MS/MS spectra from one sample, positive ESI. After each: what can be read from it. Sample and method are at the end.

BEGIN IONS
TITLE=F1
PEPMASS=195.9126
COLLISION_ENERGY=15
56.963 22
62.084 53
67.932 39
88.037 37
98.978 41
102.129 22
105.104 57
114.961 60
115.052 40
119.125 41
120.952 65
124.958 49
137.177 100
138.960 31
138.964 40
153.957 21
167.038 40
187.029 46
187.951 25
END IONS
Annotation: Not annotated. Observed at 3 s.

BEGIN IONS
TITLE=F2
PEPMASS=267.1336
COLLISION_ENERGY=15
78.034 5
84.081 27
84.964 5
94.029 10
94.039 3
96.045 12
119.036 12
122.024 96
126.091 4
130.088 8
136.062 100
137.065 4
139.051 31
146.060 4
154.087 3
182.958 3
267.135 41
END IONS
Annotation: Tentative composition C13H19N2O4+. The call may need more than this one scan. Observed at 77 s.
Fragment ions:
267.135 = C13H19N2O4+ (precursor)
139.051 = C6H7N2O2+
122.024 = C6H4NO2+
119.036 = C7H5NO+•
96.045 = C5H6NO+
94.029 = C5H4NO+
84.081 = C5H10N+
78.034 = C5H4N+

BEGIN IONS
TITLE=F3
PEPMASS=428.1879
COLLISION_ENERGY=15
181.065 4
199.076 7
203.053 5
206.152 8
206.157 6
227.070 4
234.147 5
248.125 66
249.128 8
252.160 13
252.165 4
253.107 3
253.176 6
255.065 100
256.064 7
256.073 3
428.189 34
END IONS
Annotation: The ion is C18H31NNaO9+. A better scan would help confirm this. Observed at 146 s.

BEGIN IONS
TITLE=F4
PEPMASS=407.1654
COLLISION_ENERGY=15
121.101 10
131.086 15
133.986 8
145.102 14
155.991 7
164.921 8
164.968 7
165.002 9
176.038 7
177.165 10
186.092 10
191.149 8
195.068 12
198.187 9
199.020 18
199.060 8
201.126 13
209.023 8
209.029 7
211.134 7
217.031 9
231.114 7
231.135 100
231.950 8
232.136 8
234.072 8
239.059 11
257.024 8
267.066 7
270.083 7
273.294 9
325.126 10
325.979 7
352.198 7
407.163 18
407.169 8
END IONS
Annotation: Precursor loses C6H8O6 to 231.135. Observed at 283 s.

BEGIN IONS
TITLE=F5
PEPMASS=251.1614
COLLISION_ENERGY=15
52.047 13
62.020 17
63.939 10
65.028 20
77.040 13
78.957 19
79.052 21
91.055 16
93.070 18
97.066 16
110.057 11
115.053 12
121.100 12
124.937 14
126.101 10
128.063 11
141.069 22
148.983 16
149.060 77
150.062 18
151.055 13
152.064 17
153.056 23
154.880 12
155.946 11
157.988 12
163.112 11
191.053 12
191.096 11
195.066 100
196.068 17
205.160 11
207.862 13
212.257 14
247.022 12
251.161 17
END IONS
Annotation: Unassigned. Observed at 348 s.

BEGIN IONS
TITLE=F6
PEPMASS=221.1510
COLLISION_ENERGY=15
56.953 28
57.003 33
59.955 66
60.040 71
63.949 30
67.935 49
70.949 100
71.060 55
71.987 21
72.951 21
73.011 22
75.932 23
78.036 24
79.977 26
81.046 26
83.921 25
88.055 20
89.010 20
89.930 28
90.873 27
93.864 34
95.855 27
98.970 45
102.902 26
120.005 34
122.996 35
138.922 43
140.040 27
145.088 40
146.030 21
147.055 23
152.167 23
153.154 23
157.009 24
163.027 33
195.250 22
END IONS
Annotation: Not annotated. Observed at 446 s.

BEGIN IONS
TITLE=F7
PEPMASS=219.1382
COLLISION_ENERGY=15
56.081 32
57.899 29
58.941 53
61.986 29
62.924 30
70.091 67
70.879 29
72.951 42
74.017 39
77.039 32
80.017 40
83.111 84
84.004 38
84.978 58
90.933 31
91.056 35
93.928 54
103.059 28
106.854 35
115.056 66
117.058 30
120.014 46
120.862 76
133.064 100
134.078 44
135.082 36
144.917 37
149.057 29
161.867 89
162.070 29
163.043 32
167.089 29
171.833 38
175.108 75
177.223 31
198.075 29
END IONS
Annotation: Tentative composition C14H19O2+. Some main peaks are unassigned, so the spectrum may be mixed. Observed at 471 s.

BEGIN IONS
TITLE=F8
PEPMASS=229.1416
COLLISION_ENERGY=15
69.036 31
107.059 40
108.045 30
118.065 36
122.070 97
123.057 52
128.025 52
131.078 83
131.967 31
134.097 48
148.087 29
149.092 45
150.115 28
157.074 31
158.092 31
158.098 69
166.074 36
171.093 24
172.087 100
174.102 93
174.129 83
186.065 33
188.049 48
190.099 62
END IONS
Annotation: Unassigned. Observed at 610 s.

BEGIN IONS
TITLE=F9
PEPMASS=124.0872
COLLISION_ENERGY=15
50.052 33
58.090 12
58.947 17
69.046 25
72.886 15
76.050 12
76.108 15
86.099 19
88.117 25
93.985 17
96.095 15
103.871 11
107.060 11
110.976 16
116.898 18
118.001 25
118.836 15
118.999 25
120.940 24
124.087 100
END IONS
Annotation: The ion is C6H10N3+. A better scan would help confirm this. Some main peaks are unassigned, so the spectrum may be mixed. Observed at 635 s.

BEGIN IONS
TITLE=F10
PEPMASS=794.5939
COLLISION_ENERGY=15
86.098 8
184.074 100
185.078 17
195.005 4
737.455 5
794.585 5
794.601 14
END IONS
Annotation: A weak lead: PC 34:0;O2, C42H84NO10P, [M+H]+. A better scan would help confirm this. Observed at 695 s.
Fragment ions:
794.601 = C42H85NO10P+ (precursor)
794.585 = C42H85NO10P+ (precursor)
184.074 = C5H15NO4P+

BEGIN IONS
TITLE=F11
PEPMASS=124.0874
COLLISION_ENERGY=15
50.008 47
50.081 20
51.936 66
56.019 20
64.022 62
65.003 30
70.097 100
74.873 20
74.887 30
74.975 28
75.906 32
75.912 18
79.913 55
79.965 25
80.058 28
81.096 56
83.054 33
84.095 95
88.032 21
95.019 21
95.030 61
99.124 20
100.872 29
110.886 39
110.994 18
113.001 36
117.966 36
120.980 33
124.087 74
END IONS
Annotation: Tentative composition C6H10N3+. A better scan would help confirm this. Some main peaks are unassigned, so the spectrum may be mixed. Observed at 700 s.

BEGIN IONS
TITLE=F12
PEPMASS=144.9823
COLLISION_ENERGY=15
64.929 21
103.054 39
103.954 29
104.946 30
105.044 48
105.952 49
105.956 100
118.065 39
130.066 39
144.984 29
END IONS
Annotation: Unassigned. Observed at 702 s.

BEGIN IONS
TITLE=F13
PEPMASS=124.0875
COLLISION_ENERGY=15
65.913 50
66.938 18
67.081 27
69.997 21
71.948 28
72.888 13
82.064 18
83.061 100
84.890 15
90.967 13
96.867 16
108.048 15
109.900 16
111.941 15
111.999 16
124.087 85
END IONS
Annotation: Tentative composition C6H10N3+. A better scan would help confirm this. Some main peaks are unassigned, so the spectrum may be mixed. Observed at 708 s.

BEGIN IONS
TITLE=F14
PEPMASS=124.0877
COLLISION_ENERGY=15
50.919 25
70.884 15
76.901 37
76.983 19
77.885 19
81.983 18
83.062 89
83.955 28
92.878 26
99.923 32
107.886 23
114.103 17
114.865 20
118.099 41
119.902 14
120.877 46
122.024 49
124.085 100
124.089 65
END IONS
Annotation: No confident match or formula. Observed at 725 s.

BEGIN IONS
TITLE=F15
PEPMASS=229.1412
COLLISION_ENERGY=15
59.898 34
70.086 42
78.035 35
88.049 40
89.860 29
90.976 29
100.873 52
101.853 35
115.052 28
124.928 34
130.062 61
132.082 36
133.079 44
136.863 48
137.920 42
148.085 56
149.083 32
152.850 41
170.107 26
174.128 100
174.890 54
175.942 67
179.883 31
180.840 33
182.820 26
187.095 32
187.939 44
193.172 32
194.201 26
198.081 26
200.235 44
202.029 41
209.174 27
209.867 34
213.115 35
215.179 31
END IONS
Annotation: Precursor loses C3H6 to 187.095. Observed at 728 s.

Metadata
Mass spectrometer: Waters SYNAPT G2-S
